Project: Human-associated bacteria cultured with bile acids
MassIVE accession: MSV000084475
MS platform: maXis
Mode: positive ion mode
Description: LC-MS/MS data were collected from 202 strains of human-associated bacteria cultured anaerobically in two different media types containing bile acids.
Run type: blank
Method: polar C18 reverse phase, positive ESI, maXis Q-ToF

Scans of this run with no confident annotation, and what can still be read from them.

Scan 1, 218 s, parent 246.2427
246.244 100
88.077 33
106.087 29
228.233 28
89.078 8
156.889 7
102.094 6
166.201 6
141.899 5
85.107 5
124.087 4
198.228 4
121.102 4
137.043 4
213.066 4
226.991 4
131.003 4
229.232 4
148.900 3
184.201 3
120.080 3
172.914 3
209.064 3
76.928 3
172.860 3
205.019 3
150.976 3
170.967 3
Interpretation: Composition C14H32NO2+; not identified further. Confidence 0.99.
Peaks: 88.077 C4H10NO+ (loss of C10H22O) | 106.087 C4H12NO2+ (loss of C10H20) | 228.233 C14H30NO+ (loss of H2O) | 246.244 C14H32NO2+ precursor
Chance of each structure: Myristic acid, CCCCCCCCCCCCCC(=O)O as [M+NH4]+ (30%) | 2-[decyl(2-hydroxyethyl)amino]ethanol, CCCCCCCCCCN(CCO)CCO as [M+H]+ (18%) | none of these (52%)

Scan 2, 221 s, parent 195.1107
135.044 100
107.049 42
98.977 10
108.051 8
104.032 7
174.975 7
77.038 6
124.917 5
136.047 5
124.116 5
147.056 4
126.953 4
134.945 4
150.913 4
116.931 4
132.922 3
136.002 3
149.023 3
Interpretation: Small ions: 77.038 C6H5+. No formula scored well. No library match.

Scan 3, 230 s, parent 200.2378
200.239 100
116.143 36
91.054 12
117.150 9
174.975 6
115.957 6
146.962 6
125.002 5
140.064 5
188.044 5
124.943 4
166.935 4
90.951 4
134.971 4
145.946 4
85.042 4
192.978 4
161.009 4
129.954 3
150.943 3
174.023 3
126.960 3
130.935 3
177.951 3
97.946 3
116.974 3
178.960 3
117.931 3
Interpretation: Tentative composition C13H30N+.

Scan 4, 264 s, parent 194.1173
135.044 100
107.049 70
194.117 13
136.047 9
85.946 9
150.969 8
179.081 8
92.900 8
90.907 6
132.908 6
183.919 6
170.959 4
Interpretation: Composition C11H16NO2+; not identified further. A better scan would help confirm this. Confidence 0.97.
Peaks: 107.049 C7H7O+ (loss of C4H9NO) | 135.044 C8H7O2+ (loss of C3H9N) | 194.117 C11H16NO2+ precursor

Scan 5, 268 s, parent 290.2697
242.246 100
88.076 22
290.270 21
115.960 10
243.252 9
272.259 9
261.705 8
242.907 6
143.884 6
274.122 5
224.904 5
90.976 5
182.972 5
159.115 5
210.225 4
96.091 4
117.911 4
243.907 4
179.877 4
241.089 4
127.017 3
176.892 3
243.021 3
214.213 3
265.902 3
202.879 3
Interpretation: Composition C16H36NO3+; not identified further. A better scan would help confirm this.

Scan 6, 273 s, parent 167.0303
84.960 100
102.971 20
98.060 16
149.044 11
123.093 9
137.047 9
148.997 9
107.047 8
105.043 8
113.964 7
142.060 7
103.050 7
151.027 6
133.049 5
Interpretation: Reads as inorganic or metal-containing ion. A better scan would help confirm this. Confidence 0.73.

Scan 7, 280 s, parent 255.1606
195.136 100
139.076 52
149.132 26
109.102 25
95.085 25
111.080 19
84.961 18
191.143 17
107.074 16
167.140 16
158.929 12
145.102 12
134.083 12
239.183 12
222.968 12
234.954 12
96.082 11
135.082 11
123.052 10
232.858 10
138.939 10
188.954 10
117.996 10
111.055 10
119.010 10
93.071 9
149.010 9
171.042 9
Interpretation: Tentative composition C14H23O4+. A better scan would help confirm this.

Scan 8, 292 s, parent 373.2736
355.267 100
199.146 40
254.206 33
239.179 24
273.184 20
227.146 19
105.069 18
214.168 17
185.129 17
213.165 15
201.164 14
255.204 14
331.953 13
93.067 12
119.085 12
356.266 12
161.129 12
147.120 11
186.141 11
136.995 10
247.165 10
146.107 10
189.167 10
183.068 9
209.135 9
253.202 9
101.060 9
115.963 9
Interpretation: Composition C24H37O3+; not identified further. Some main peaks are unassigned, so the spectrum may be mixed.

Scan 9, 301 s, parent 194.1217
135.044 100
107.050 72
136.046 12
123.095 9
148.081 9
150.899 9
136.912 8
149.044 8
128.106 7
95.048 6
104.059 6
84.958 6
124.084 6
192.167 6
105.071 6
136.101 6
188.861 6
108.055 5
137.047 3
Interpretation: No formula scored well. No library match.

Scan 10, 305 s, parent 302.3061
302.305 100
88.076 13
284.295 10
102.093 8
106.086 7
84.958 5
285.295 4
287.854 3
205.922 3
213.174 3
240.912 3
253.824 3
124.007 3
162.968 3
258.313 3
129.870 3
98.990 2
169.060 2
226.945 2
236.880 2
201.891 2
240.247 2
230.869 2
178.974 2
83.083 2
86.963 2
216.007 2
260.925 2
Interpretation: Composition C18H40NO2+; not identified further.

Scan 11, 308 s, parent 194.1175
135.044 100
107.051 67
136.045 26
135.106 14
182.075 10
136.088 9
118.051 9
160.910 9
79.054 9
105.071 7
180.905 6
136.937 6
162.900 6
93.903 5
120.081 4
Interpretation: Composition C11H16NO2+; not identified further. A better scan would help confirm this. Some main peaks are unassigned, so the spectrum may be mixed.

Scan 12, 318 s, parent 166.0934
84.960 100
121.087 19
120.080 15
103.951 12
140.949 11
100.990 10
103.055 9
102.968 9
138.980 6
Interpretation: No formula scored well. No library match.

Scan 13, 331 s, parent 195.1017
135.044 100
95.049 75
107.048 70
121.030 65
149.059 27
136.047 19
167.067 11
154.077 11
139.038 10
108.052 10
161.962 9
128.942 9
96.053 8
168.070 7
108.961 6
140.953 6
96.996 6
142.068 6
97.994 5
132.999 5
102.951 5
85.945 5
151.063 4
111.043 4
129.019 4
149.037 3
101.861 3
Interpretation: Ion C11H15O3+, likely [M+H]+ of C11H14O3; structure open. A better scan would help confirm this. Confidence 0.79.
Peaks: 95.049 C6H7O+ (loss of C5H8O2) | 107.048 C7H7O+ (loss of C4H8O2) | 135.044 C8H7O2+ (loss of C3H8O) | 139.038 C7H7O3+ (loss of C4H8) | 149.059 C9H9O2+ (loss of C2H6O)
Chance of each structure for C11H14O3 [M+H]+: Butyl paraben, CCCCOC(=O)c1ccc(O)cc1 (15%) | Isobutyl 4-hydroxybenzoate, CC(C)COC(=O)c1ccc(O)cc1 (5%) | none of these (80%)

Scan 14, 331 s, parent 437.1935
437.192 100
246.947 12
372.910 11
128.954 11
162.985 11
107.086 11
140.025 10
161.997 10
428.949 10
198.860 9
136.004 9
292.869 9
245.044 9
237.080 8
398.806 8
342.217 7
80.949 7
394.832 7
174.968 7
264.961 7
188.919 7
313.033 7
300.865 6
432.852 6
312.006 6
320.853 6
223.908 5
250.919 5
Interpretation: Tentative composition C24H30NaO6+. A better scan would help confirm this.

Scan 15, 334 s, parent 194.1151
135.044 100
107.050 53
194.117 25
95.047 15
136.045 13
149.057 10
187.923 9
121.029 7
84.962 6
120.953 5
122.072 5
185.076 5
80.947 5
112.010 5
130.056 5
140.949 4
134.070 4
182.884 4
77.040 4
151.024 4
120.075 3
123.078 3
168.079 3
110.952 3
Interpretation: Losses from the precursor: C2H7N to 149.057. No formula scored well. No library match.

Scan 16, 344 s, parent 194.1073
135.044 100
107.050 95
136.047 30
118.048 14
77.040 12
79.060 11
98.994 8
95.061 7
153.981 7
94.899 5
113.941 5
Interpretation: No formula scored well. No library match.

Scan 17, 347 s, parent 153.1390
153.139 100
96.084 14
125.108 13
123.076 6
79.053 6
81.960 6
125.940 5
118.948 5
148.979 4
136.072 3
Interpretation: Tentative composition C9H17N2+.

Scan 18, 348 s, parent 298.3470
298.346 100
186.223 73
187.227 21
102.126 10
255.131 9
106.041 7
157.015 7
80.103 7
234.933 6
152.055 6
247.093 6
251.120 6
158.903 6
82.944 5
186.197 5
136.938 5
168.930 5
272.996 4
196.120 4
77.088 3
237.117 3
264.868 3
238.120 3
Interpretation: Tentative composition C20H44N+.

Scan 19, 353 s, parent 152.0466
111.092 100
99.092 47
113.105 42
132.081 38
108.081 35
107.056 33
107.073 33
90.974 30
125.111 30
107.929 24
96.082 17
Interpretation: No formula scored well. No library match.
